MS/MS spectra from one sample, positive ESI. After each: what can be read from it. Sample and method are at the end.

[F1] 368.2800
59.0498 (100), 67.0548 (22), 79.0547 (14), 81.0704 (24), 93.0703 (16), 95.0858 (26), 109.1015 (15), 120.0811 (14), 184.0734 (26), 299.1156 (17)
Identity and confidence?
Ion formula probably C21H38NO4+. Elutes at 344 s.
Peak assignments: 120.0811 = C8H10N+ | 109.1015 = C8H13+ | 95.0858 = C7H11+ | 93.0703 = C7H9+ | 81.0704 = C6H9+ | 79.0547 = C6H7+ | 67.0548 = C5H7+ | 59.0498 = C3H7O+

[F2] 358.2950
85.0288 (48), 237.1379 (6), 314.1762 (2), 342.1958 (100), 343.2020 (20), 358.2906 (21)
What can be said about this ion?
Composition C20H40NO4+; not identified further. A better scan would help confirm this. Elutes at 344 s.

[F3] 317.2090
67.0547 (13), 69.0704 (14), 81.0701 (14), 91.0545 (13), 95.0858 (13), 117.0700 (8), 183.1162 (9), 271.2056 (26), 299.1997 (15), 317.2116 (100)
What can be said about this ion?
Ion formula probably C20H29O3+. Elutes at 344 s.
Peak assignments: 317.2116 = precursor | 299.1997 = C20H27O2+ loss of H2O | 271.2056 = C19H27O+ loss of CH2O2 | 183.1162 = C14H15+ | 117.0700 = C9H9+ | 95.0858 = C7H11+ | 91.0545 = C7H7+ | 81.0701 = C6H9+ | 69.0704 = C5H9+ | 67.0547 = C5H7+
Structure candidates for C20H28O3 [M+H]+, most likely first: 10-(3-octyloxiran-2-ylidene)deca-2,4,6,8-tetraenoic acid, CCCCCCCCC1OC1=CC=CC=CC=CC=CC(=O)O 9% | C=C1CC23CC1CCC2C1(C)CCCC2(C)C(=O)OC(C21)C3O 4% | other 87%

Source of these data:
Mass spectrometer: Q Exactive
Study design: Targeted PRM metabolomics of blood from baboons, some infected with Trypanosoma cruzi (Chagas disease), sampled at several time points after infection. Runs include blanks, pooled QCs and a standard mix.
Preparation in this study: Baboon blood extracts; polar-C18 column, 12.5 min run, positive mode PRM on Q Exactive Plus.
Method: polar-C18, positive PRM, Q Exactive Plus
Run type: pooled QC
Project: Massive UTEP BB Pos PRM 04192019
MassIVE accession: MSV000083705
